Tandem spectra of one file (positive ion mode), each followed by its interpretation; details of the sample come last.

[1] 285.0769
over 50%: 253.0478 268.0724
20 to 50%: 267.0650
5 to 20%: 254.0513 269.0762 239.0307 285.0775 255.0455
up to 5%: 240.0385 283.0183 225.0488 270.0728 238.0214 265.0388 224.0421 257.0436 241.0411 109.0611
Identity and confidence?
C16H13O5+; most likely C16H12O5 as [M+H]+. No structure assigned. tR 3.2 min.

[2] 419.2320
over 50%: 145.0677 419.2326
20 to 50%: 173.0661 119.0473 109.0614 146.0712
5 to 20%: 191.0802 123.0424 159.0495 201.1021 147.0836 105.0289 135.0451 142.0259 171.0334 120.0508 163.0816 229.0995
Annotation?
Not annotated. tR 3.2 min.

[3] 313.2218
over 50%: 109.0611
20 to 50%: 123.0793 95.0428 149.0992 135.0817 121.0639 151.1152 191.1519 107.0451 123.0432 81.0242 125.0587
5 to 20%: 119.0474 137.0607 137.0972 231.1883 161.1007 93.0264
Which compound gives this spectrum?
Unassigned. tR 3.2 min.

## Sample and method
Source: Pseudo-nitzschia multistriata
MS platform: impact HD
Study design: and exo-metabolomes of different Pseudo-nitzschia multistriata diatom strains were profiled by LC-MS/MS. Cell pellets (endometabolome) and culture medium extracts (exometabolome) from many strains were analysed, together with medium blanks and QC runs.
Material: culture supernatant (exometabolome)
Extract: methanol; C18 solid phase extraction
Project: Pseudo-nitzschia multistriata
